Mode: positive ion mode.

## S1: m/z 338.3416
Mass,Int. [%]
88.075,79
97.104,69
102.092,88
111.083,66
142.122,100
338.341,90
Ion formula probably C22H44NO+. RT = 9.8 min

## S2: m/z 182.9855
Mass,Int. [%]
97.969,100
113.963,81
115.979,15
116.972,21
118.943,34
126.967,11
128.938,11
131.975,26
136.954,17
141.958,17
Likely inorganic or metal-containing ion. (p = 0.80). RT = 12.3 min

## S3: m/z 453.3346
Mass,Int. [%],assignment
187.038,100,C9H8NaO3+
188.040,7,
Ion formula probably C28H46NaO3+. (p = 0.58). RT = 10.2 min.
Chance of each structure for C28H46O3 [M+Na]+: Cc1c(O)cc2c(c1C=O)OC(C)(CCCC(C)CCCC(C)CCCC(C)C)CC2 11%; Cc1cc(O)c(C=O)c2c1OC(C)(CCCC(C)CCCC(C)CCCC(C)C)CC2 10%; CC(=O)c1c(O)ccc2c1OC(C)(CCCC(C)CCCC(C)CCCC(C)C)CC2 6%; CC(=O)c1cc2c(cc1O)OC(C)(CCCC(C)CCCC(C)CCCC(C)C)CC2 4%; something else 69%

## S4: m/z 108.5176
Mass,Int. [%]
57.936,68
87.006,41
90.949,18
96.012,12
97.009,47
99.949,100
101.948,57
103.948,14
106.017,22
Likely inorganic or metal-containing ion. A better scan would help confirm this. (p = 0.78). RT = 12.2 min

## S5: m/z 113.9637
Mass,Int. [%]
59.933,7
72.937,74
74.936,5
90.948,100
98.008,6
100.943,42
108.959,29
Likely inorganic or metal-containing ion. (p = 0.80). RT = 12.3 min

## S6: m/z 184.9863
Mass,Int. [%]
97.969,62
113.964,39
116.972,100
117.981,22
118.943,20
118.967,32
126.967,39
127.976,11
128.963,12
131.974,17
Likely inorganic or metal-containing ion. (p = 0.80). RT = 12.3 min

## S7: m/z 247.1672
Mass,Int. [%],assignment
107.061,7,C6H7N2+
124.087,100,C6H10N3+
125.090,5,
148.087,24,C8H10N3+ loss of C4H9N3
165.115,11,C8H13N4+ loss of C4H6N2
Ion formula probably C12H19N6+. (p = 0.74). RT = 12.1 min

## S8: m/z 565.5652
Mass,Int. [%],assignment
281.296,14,C18H37N2+
282.280,94,C18H36NO+
283.281,23,
299.306,28,C18H39N2O+
309.326,15,C20H41N2+
310.312,100,C20H40NO+
311.313,27,
327.338,26,C20H43N2O+
562.398,7,
565.564,11,precursor
[M+H]+ of C36H72N2O2; probably N-[2-(hexadecanoylamino)ethyl]octadecanamide, CCCCCCCCCCCCCCCCCC(=O)NCCNC(=O)CCCCCCCCCCCCCCC or a near isomer. Class: Fatty Acyls. (p = 0.73). RT = 9.8 min.
Chance of each structure for C36H72N2O2 [M+H]+: N-[2-(hexadecanoylamino)ethyl]octadecanamide, CCCCCCCCCCCCCCCCCC(=O)NCCNC(=O)CCCCCCCCCCCCCCC 73%; something else 27%

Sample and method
Source: Homo sapiens
Instrument: maXis
Preparation in this study: Milk extracted with ethanol; C18 reversed-phase UPLC on a Bruker maXis Impact, positive mode LC-MS/MS.
Study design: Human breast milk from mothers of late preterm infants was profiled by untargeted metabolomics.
Run details: material: breast milk; extract: ethanol; method: C18 RP-UPLC, positive mode, Bruker maXis Impact; clinical group: healthy
